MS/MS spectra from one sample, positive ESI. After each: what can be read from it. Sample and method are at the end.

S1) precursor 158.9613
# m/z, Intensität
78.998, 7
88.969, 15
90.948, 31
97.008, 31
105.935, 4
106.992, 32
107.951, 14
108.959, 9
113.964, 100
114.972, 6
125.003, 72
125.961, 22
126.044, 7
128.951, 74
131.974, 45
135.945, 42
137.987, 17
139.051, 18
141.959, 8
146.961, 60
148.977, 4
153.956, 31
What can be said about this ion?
Reads as inorganic or metal-containing ion. (p = 0.80). RT = 1.3 min

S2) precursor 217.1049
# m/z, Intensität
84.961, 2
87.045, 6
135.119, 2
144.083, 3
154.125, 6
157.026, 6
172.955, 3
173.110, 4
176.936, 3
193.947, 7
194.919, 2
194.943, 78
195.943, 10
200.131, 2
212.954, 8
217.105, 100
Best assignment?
Reads as inorganic or metal-containing ion. (p = 0.80). RT = 1.4 min

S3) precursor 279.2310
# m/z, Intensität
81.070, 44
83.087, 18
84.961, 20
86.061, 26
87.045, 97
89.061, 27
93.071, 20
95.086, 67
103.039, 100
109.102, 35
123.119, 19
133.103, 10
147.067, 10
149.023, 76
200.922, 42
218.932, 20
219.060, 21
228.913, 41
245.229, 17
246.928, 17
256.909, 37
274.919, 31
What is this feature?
Ion formula probably C18H31O2+. Much of the strong signal is not assigned to this ion. RT = 1.4 min

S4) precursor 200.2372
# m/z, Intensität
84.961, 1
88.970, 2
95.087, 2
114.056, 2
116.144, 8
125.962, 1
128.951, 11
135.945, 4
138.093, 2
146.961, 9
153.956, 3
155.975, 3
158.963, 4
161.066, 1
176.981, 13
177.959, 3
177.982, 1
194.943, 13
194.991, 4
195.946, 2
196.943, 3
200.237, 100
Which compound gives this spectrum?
Reads as inorganic or metal-containing ion. (p = 0.80). RT = 1.4 min

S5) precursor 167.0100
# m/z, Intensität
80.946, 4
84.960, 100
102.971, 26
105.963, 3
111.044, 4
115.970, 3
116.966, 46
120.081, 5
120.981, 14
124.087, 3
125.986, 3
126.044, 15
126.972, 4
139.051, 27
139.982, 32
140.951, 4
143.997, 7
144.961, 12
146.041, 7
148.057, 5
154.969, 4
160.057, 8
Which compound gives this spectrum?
Reads as inorganic or metal-containing ion. (p = 0.80). RT = 1.4 min

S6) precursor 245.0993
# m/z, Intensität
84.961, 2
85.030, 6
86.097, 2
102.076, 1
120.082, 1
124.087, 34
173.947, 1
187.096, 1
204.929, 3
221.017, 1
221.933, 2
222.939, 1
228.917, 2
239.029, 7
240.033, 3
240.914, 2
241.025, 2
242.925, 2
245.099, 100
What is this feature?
Small ions: 124.087 C6H10N3+. RT = 1.4 min

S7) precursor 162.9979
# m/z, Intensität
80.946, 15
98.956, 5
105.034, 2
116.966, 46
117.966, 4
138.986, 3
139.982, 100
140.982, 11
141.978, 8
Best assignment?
Reads as inorganic or metal-containing ion. (p = 0.80). RT = 1.4 min

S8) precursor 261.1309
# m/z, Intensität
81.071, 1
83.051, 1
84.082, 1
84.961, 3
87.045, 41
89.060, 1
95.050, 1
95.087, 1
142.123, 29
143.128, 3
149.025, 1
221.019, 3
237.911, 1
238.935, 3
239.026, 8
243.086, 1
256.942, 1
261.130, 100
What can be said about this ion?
Likely formula C10H22O6 ([M+Na]+, ion C10H22NaO6+). Another ion of the same compound would help confirm this. (p = 0.74). RT = 1.5 min.
Assigned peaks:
- 87.045 C4H7O2+ (C6H15NaO4 lost)
- 261.130 C10H22NaO6+ precursor

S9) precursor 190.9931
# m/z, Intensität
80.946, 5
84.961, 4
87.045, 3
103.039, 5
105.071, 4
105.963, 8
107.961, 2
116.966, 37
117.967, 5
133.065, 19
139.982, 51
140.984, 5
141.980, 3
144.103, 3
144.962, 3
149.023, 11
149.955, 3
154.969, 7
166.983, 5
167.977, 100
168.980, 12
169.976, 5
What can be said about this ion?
Reads as inorganic or metal-containing ion. (p = 0.80). RT = 1.5 min

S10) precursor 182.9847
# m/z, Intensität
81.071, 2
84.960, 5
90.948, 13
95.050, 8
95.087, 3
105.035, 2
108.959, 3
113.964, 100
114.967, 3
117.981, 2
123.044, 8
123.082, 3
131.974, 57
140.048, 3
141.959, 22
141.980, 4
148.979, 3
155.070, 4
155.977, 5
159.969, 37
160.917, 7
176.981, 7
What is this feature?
Reads as inorganic or metal-containing ion. (p = 0.80). RT = 1.6 min

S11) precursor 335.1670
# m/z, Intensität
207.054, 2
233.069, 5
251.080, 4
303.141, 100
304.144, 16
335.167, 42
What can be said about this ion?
Tentative formulas, best first: C19H27O3S+ (37% of fragment height). Neutral losses: CH4O to 303.141. RT = 1.6 min

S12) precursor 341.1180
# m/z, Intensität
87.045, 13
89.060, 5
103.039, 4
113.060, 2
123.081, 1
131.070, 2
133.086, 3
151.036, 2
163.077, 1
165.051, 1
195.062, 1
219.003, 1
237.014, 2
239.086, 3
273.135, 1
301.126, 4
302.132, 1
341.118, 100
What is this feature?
Small ions: 131.070 C6H11O3+, 113.060 C6H9O2+, 103.039 C4H7O3+, 89.060 C4H9O2+, 87.045 C4H7O2+. Commonly read as 89.060 (polyethylene glycol unit), though other structures fit. RT = 1.7 min

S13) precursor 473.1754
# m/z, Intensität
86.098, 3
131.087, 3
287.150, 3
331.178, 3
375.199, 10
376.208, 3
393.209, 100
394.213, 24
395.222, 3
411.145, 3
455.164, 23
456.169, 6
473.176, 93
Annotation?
Likely formula C16H35O12P ([M+Na]+, ion C16H35NaO12P+). (p = 0.84). RT = 1.7 min.
Possible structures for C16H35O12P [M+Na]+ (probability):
- O=P(O)(O)OCCOCCOCCOCCOCCOCCOCCOCCO (in silico): 0.19
- none of these: 0.81
Assigned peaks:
- 375.199 C16H32NaO8+ (H3PO4 lost)
- 393.209 C16H34NaO9+ (HPO3 lost)
- 455.164 C16H33NaO11P+ (H2O lost)
- 473.176 C16H35NaO12P+ precursor

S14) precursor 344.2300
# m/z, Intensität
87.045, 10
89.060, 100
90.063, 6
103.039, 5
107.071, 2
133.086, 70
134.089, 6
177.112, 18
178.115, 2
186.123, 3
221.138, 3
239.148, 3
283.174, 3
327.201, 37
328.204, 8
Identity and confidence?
[M+NH4]+ of C14H30O8, probably heptaethylene glycol, OCCOCCOCCOCCOCCOCCOCCO. (p = 0.82). RT = 1.7 min.
Possible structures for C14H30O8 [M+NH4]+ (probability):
- heptaethylene glycol, OCCOCCOCCOCCOCCOCCOCCO: 0.82
- none of these: 0.18
Assigned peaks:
- 87.045 C4H7O2+
- 89.060 C4H9O2+ (*CCOCCO)
- 103.039 C4H7O3+
- 327.201 C14H31O8+ (NH3 lost)

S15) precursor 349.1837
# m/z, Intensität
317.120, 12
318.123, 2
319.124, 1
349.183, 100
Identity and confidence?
The ion is C14H30NaO8+. Another ion of the same compound would help confirm this. RT = 1.7 min

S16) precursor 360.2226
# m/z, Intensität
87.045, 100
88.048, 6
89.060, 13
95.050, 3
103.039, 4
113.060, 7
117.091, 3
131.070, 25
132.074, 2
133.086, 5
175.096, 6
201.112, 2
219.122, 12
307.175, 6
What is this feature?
Small ions: 113.060 C6H9O2+, 89.060 C4H9O2+, 87.045 C4H7O2+. RT = 1.7 min

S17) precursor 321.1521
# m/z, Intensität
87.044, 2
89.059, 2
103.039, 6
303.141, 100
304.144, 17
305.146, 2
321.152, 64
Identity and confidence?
Tentative formulas, best first: C18H25O3S+ (63% of fragment height). The first would be C18H24O3S as [M+H]+. Under C18H25O3S+: assigned ions: 303.141 C18H23O2S+, 103.039 C4H7O3+. RT = 1.7 min

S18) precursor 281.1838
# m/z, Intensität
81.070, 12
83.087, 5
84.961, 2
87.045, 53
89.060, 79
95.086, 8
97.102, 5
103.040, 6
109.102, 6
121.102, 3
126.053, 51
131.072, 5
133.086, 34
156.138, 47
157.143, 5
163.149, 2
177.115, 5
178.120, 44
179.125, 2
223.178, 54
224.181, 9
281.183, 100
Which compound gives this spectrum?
Ion formula probably C13H26N2NaO3+. Another ion of the same compound would help confirm this. (p = 0.57). RT = 1.7 min.
Assigned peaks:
- 81.070 C6H9+
- 87.045 C4H7O2+ (C9H19N2NaO lost)
- 95.086 C7H11+ (C6H15N2NaO3 lost)
- 97.102 C7H13+ (C6H13N2NaO3 lost)
- 103.040 C4H7O3+ (C9H19N2Na lost)
- 109.102 C8H13+ (C5H13N2NaO3 lost)
- 126.053 C4H9NNaO2+ (C9H17NO lost)
- 156.138 C9H18NO+ (C4H8NNaO2 lost)
- 178.120 C9H17NNaO+ (C4H9NO2 lost)
- 223.178 C11H24N2NaO+ (C2H2O2 lost)
- 281.183 C13H26N2NaO3+ precursor

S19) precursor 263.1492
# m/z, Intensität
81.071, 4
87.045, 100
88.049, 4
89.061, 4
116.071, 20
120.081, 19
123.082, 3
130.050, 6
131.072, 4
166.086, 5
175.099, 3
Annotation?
Small ions: 120.081 C8H10N+, 116.071 C5H10NO2+, 87.045 C4H7O2+. Commonly read as 120.081 (phenylalanine immonium), though other structures fit. RT = 1.7 min

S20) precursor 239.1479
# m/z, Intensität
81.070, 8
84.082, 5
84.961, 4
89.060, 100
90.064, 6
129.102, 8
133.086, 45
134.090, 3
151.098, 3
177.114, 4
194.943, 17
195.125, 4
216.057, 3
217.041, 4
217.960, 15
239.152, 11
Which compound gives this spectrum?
[M+H]+ of C10H22O6, probably pentaethylene glycol, OCCOCCOCCOCCOCCO. (p = 0.75). RT = 1.7 min.
Possible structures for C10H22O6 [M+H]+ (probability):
- pentaethylene glycol, OCCOCCOCCOCCOCCO: 0.75
- none of these: 0.25
Assigned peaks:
- 81.070 C6H9+ (C4H14O6 lost)
- 89.060 C4H9O2+ (*CCOCCO)
- 239.152 C10H23O6+ precursor

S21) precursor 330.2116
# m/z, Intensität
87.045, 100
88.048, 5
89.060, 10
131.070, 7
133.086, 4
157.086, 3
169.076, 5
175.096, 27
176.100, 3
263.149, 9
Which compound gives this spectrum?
Small ions: 89.060 C4H9O2+, 87.045 C4H7O2+. RT = 1.7 min

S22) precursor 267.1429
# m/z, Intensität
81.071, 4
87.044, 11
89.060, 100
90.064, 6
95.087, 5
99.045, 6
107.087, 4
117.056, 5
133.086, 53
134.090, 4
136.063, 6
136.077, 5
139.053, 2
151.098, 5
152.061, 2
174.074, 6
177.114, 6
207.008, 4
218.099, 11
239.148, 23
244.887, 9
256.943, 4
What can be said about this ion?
Ion formula probably C11H23O7+. Another ion of the same compound would help confirm this. (p = 0.85). RT = 1.7 min.
Assigned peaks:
- 81.071 C6H9+ (C5H14O7 lost)
- 87.044 C4H7O2+ (C7H16O5 lost)
- 89.060 C4H9O2+ (C7H14O5 lost)
- 239.148 C10H23O6+ (CO lost)

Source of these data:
Sample origin: Homo sapiens
MS platform: Q Exactive
Preparation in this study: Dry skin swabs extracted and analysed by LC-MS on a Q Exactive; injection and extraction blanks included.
Material: skin swab, left hip (dry swab)
Time: 0 days since placement
Clinical group: pre rupture
Study: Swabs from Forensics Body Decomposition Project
